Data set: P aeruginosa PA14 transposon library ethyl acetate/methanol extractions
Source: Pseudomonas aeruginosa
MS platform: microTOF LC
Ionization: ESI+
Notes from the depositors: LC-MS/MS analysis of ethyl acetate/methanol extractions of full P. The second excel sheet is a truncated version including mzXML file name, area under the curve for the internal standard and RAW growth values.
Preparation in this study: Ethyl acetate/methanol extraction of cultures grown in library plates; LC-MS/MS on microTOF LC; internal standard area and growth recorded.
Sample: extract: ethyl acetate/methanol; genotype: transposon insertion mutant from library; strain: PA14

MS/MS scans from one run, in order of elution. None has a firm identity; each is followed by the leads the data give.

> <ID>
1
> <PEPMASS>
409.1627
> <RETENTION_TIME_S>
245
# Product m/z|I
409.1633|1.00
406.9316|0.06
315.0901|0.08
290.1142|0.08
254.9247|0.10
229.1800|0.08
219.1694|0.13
Tentative composition C22H26NaO6+. Another ion of the same compound would help confirm this.

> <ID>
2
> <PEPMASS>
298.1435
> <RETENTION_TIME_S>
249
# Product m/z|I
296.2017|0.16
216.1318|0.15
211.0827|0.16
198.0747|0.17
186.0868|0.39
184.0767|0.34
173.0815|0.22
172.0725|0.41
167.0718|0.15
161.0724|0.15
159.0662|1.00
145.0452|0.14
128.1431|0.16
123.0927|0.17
By mass alone: 128.1431 C8H18N+. No formula scored well. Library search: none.

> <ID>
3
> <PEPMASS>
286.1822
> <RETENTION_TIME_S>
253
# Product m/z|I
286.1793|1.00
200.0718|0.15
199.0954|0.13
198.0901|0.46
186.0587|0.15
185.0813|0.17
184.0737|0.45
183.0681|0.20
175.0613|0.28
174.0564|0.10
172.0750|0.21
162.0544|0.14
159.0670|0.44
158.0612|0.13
No formula scored well. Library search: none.

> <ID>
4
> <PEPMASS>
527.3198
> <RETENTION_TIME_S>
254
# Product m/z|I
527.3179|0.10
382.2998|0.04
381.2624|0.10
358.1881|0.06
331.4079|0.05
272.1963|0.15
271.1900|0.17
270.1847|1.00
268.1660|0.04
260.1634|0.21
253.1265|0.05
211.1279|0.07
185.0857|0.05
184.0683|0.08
Tentative composition C26H48NaO9+. This scan alone may not settle the call.

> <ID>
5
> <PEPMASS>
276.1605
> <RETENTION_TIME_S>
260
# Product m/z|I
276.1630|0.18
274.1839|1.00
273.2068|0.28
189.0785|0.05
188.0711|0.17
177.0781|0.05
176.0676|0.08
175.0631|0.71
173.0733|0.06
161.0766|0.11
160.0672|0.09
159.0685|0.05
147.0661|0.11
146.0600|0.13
C16H22NO3+; most likely C16H21NO3 as [M+H]+. No structure assigned. Some main peaks are unassigned, so the spectrum may be mixed.

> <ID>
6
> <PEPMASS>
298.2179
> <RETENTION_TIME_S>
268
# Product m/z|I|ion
298.2168|1.00|C20H28NO+ precursor
296.2030|0.09|
212.1087|0.03|
199.0988|0.03|
198.0820|0.06|
186.0890|0.06|
184.0773|0.08|
174.0553|0.03|
173.0832|0.09|C11H11NO+•
172.0745|0.32|C11H10NO+
160.0724|0.05|
159.0673|0.35|C10H9NO+•
158.0635|0.07|
131.0747|0.03|
C20H28NO+; most likely C20H27NO as [M+H]+. No structure assigned. This scan alone may not settle the call. Confidence 0.75.

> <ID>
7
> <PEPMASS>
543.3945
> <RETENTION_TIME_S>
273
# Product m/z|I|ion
541.3174|0.09|
454.9465|0.10|
410.1798|0.09|
385.4680|0.10|
291.2113|0.10|C22H27+
288.1866|0.31|C22H24+•
274.2049|0.08|
273.2011|0.21|
272.1990|1.00|C18H26NO+
270.1867|0.27|
249.1362|0.10|
232.9194|0.08|
186.0884|0.08|
159.0712|0.07|
Tentative composition C36H51N2O2+. This scan alone may not settle the call. Confidence 0.81.

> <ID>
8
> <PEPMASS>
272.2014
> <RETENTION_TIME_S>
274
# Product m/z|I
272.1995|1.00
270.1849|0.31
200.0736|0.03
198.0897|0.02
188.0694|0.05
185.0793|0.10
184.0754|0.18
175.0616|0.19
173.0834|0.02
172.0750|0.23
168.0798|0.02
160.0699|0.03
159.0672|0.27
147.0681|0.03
Formula candidates: C18H26NO+, score 0.45. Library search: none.

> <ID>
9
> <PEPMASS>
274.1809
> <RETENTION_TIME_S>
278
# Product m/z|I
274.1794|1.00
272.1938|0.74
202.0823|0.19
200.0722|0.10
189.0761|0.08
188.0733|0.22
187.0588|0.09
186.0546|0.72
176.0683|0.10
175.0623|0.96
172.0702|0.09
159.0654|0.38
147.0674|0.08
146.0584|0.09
Tentative composition C17H24NO2+. This scan alone may not settle the call. Some main peaks are unassigned, so the spectrum may be mixed.

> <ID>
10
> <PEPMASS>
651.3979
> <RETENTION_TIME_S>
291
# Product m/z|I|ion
293.1247|0.09|
275.1186|0.11|
257.1091|0.05|
240.0922|0.04|
239.0896|0.12|C12H15O5+
189.1523|0.09|
172.1381|0.14|
171.1362|0.53|
154.1315|0.15|
153.1261|1.00|C10H17O+
153.0521|0.11|
135.1166|0.09|C10H15+
125.1337|0.04|
107.0840|0.04|
C32H59O13+; most likely C32H58O13 as [M+H]+. No structure assigned. This scan alone may not settle the call. Confidence 0.74.
Ranked candidates for C32H58O13 [M+H]+: Rha-Rha-C10-C10, CCCCCCCC(CC(=O)O)OC(=O)CC(CCCCCCC)OC1OC(C)C(O)C(O)C1OC1OC(C)C(O)C(O)C1O: 25%; CCCCCCCC(CC(=O)O)OC(=O)CC(CCCCCCC)OC1OC(C)C(O)C(OC2OC(C)C(O)C(O)C2O)C1O: 25%; other: 50%

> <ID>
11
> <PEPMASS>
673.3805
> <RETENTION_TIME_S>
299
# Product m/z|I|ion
673.3777|1.00|C32H58NaO13+ precursor
528.3145|0.07|
527.3162|0.34|C26H48NaO9+
504.2294|0.10|
503.2399|0.34|
383.2566|0.07|
382.2684|0.16|
381.2575|0.83|C20H38NaO5+
333.1232|0.07|
329.1465|0.07|
316.1016|0.08|
315.1035|1.00|C12H20NaO8+
211.1298|0.20|C10H20NaO3+
203.0264|0.08|
[M+Na]+ of C32H58O13; a weak lead is Rha-Rha-C10-C10, CCCCCCCC(CC(=O)O)OC(=O)CC(CCCCCCC)OC1OC(C)C(O)C(O)C1OC1OC(C)C(O)C(O)C1O or something close to it. Confidence 0.61.
Ranked candidates for C32H58O13 [M+Na]+: Rha-Rha-C10-C10, CCCCCCCC(CC(=O)O)OC(=O)CC(CCCCCCC)OC1OC(C)C(O)C(O)C1OC1OC(C)C(O)C(O)C1O: 61%; CCCCCCCC(CC(=O)O)OC(=O)CC(CCCCCCC)OC1OC(C)C(O)C(OC2OC(C)C(O)C(O)C2O)C1O: 6%; CCCCCCCC(CC(=O)O)OC(=O)CC(CCCCCCC)OC1(OC2OC(C)C(O)C(O)C2O)COC(C)C(O)C1O: 5%; CCCCCC(C)C(CC(=O)O)OC(=O)CC(OC1OC(C)C(O)C(O)C1OC1OC(C)C(O)C(O)C1O)C(C)CCCCC: 4%; other: 24%

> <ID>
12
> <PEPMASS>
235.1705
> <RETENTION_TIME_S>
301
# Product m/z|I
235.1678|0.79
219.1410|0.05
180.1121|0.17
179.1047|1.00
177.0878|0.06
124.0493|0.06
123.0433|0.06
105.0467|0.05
The ion is C15H23O2+. This scan alone may not settle the call. Some main peaks are unassigned, so the spectrum may be mixed.

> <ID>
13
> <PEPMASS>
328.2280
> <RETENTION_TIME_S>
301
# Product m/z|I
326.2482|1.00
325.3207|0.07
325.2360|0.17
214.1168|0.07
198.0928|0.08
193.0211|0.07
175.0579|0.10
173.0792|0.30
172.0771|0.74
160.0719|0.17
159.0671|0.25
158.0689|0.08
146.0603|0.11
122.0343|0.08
Tentative composition C21H30NO2+. This scan alone may not settle the call. Some main peaks are unassigned, so the spectrum may be mixed.

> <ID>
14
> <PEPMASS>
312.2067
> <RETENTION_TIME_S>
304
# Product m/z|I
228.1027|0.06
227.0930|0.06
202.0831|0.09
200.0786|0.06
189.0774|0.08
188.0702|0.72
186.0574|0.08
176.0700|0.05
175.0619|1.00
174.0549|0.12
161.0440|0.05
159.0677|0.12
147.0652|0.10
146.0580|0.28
Likely calcium adduct ion: CaC13H33N2O2Na+. Confidence 0.59.

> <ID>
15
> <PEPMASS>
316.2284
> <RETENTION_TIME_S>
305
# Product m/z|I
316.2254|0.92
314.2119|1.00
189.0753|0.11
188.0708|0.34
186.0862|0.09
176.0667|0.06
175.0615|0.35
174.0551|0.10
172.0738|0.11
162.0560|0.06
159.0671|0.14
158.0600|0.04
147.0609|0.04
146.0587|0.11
C20H30NO2+; most likely C20H29NO2 as [M+H]+. No structure assigned.

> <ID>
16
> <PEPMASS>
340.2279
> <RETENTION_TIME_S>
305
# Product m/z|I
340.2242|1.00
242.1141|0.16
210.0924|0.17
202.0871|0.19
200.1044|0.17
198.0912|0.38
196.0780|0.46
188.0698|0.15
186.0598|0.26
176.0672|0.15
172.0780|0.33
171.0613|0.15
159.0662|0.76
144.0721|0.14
Tentative composition C22H30NO2+. This scan alone may not settle the call. Some main peaks are unassigned, so the spectrum may be mixed.

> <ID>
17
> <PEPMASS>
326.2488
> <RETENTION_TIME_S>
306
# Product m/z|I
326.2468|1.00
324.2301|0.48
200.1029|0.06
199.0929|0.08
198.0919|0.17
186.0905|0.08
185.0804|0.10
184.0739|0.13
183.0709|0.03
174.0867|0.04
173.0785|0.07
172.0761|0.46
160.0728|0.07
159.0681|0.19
The ion is C22H32NO+. This scan alone may not settle the call.

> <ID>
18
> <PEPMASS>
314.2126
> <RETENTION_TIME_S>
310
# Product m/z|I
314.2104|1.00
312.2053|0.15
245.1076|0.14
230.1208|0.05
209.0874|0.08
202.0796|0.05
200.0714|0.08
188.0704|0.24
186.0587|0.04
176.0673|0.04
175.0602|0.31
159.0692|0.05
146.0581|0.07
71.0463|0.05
Tentative composition C20H28NO2+.

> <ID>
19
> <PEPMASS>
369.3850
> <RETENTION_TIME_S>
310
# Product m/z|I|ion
326.3333|0.07|
325.3275|0.19|
324.3245|1.00|C21H42NO+ (C2H7N lost)
211.0737|0.05|
199.0449|0.14|
191.0250|0.07|
151.1418|0.06|
142.1612|0.13|
86.0936|0.09|
[M+H]+ of C23H48N2O; probably Stearamidopropyl dimethylamine, CCCCCCCCCCCCCCCCCC(=O)NCCCN(C)C or a near isomer. This scan alone may not settle the call. Confidence 0.75.
Ranked candidates for C23H48N2O [M+H]+: Stearamidopropyl dimethylamine, CCCCCCCCCCCCCCCCCC(=O)NCCCN(C)C: 75%; other: 25%

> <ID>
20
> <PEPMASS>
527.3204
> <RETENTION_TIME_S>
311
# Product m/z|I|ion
527.3170|1.00|C26H48NaO9+ precursor
391.9911|0.05|
383.2655|0.05|
382.2601|0.09|
381.2594|0.66|C20H38NaO5+
358.1926|0.09|
357.1866|0.61|C16H30NaO7+
305.1228|0.04|C13H21O8+
288.1525|0.04|
242.1313|0.04|
212.1340|0.05|
211.1304|0.61|C10H20NaO3+
175.0580|0.05|C5H12NaO5+
147.0636|0.04|
[M+Na]+ of C26H48O9; probably Rha-C10-C10, CCCCCCCC(CC(=O)O)OC(=O)CC(CCCCCCC)OC1OC(C)C(O)C(O)C1O or a near isomer. Class: Fatty Acyls. Confidence 0.77.
Ranked candidates for C26H48O9 [M+Na]+: Rha-C10-C10, CCCCCCCC(CC(=O)O)OC(=O)CC(CCCCCCC)OC1OC(C)C(O)C(O)C1O: 77%; other: 23%

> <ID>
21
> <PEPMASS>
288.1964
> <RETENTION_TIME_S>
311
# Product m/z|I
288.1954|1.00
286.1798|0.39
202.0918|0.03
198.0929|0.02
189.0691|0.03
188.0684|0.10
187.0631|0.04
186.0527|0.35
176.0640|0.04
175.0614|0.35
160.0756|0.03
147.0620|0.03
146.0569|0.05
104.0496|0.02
The ion is C18H26NO2+.

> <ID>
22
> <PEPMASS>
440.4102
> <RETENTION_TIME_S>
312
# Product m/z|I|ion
440.4081|0.40|C27H54NO3+ precursor
422.3921|0.07|
341.3147|0.22|
340.3201|1.00|C21H42NO2+
301.2904|0.14|
300.2892|0.24|C18H38NO2+
284.2686|0.17|
283.2619|0.97|C18H35O2+
259.1246|0.07|
193.0744|0.06|
191.0779|0.07|
102.0890|0.09|
84.0800|0.06|C5H10N+
83.0836|0.13|
Tentative composition C27H54NO3+. This scan alone may not settle the call. Confidence 0.60.
Ranked candidates for C27H53NO3 [M+H]+: CCCCCCCCCCCCCCCC(=O)OCCN1C(C)(C)CC(O)CC1(C)C (in silico): 12%; other: 88%

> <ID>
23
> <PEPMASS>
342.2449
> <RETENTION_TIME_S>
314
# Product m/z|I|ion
342.2420|1.00|C22H32NO2+ precursor
324.2295|0.11|C22H30NO+ (H2O lost)
214.1240|0.04|
200.1037|0.04|
199.0989|0.03|
198.0884|0.04|
196.0795|0.04|
186.0897|0.06|C12H12NO+
184.0733|0.03|
175.0580|0.04|
172.0764|0.14|
162.0539|0.03|C9H8NO2+
160.0719|0.04|
159.0669|0.37|C10H9NO+•
Tentative composition C22H32NO2+. This scan alone may not settle the call. Confidence 0.87.

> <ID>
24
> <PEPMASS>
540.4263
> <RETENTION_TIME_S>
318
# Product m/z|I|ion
520.4069|0.05|
481.1739|0.05|
404.4821|0.06|
371.1749|0.08|
366.3367|0.11|C23H44NO2+
341.3191|0.42|
340.3178|1.00|C21H42NO2+
300.2938|0.08|
284.2653|0.08|
283.2626|0.55|C18H35O2+
247.0486|0.05|
242.1540|0.06|C16H20NO+
203.0579|0.05|
102.0899|0.10|
C31H58NO6+; most likely C31H57NO6 as [M+H]+. No structure assigned. Class: Fatty Acyls. Confidence 0.78.
Ranked candidates for C31H57NO6 [M+H]+: CCCCCCCCCCCCCCCC(=O)OCCN1C(C)(C)CC(OC(=O)CCC(=O)O)CC1(C)C (in silico): 23%; other: 77%

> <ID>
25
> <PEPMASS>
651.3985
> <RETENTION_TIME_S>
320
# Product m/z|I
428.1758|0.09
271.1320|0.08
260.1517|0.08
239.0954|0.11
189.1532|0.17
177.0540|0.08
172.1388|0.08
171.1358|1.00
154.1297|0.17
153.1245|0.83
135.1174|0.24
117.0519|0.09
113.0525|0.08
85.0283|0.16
The ion is C32H59O13+. This scan alone may not settle the call. Some main peaks are unassigned, so the spectrum may be mixed.

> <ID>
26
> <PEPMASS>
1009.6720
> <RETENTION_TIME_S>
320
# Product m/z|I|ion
359.2784|0.17|C20H39O5+
341.2689|0.16|C20H37O4+
293.1216|0.13|C12H21O8+
275.1112|0.05|C12H19O7+
257.1040|0.04|
239.0910|0.09|C12H15O5+
190.1501|0.04|
189.1484|0.36|C10H21O3+
172.1410|0.10|
171.1383|1.00|C10H19O2+
154.1311|0.06|
153.1269|0.55|C10H17O+
147.0642|0.04|C6H11O4+
135.1167|0.09|C10H15+
Tentative composition C52H97O18+. Confidence 0.71.
Ranked candidates for C26H48O9 [2M+H]+: Rha-C10-C10, CCCCCCCC(CC(=O)O)OC(=O)CC(CCCCCCC)OC1OC(C)C(O)C(O)C1O: 30%; other: 70%

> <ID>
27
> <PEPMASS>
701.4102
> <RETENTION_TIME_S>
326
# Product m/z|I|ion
701.4102|1.00|C34H62NaO13+ precursor
555.3521|0.31|C30H51O9+
537.2193|0.15|
503.2480|0.24|C24H39O11+
410.3015|0.18|C24H42O5+•
409.2935|0.65|
382.2599|0.10|
333.1126|0.14|
316.1101|0.15|
315.1054|0.56|
263.0388|0.17|C9H11O9+
211.1325|0.12|C12H19O3+
203.0250|0.10|
166.9982|0.09|
C34H62NaO13+; most likely C34H62O13 as [M+Na]+. No structure assigned. This scan alone may not settle the call. Confidence 0.79.
Ranked candidates for C34H62O13 [M+Na]+: CCCCCCCCCC(CC(=O)O)OC(=O)CC(CCCCCCC)OC1OC(C)C(O)C(O)C1OC1OC(C)C(O)C(O)C1O: 27%; other: 73%

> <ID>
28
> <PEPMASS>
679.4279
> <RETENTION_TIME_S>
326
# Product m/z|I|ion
293.1240|0.07|
275.1133|0.07|
257.0985|0.08|
239.0899|0.16|C12H15O5+
200.1732|0.12|
199.1688|0.81|C12H23O2+
189.1478|0.09|C10H21O3+
181.1581|1.00|C12H21O+
171.1373|0.55|C10H19O2+
171.0662|0.07|
163.1466|0.36|C12H19+
153.1270|0.78|C10H17O+
135.1160|0.19|C10H15+
129.0554|0.13|
[M+H]+ of C34H62O13; a weak lead is CCCCCCCCCC(CC(=O)OC(CCCCCCC)CC(=O)O)OC1OC(C)C(O)C(O)C1OC1OC(C)C(O)C(O)C1O or something close to it. Class: Fatty Acyls. Confidence 0.52.
Ranked candidates for C34H62O13 [M+H]+: CCCCCCCCCC(CC(=O)OC(CCCCCCC)CC(=O)O)OC1OC(C)C(O)C(O)C1OC1OC(C)C(O)C(O)C1O: 18%; CCCCCCCCCC(CC(=O)O)OC(=O)CC(CCCCCCC)OC1OC(C)C(O)C(O)C1OC1OC(C)C(O)C(O)C1O: 14%; other: 68%

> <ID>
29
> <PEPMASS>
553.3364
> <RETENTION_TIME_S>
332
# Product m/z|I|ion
553.3330|1.00|C28H50NaO9+ precursor
535.3185|0.10|
532.2802|0.09|
409.2973|0.19|
408.2814|0.16|
407.2740|0.57|C22H40NaO5+
358.1871|0.09|
357.1867|0.94|C16H30NaO7+
300.1883|0.12|
297.2689|0.13|
212.1348|0.09|
211.1288|0.53|C10H20NaO3+
202.0869|0.10|
199.1618|0.12|
C28H50NaO9+; most likely C28H50O9 as [M+Na]+. No structure assigned. This scan alone may not settle the call. Confidence 0.91.
Ranked candidates for C28H50O9 [M+Na]+: CCCCCCC=CCC(CC(=O)OC(CCCCCCC)CC(=O)O)OC1OC(C)C(O)C(O)C1O: 18%; CCCCCCCC=CC(CC(=O)O)OC(=O)CC(CCCCCCC)OC1OC(C)C(O)C(O)C1O (in silico): 6%; other: 76%
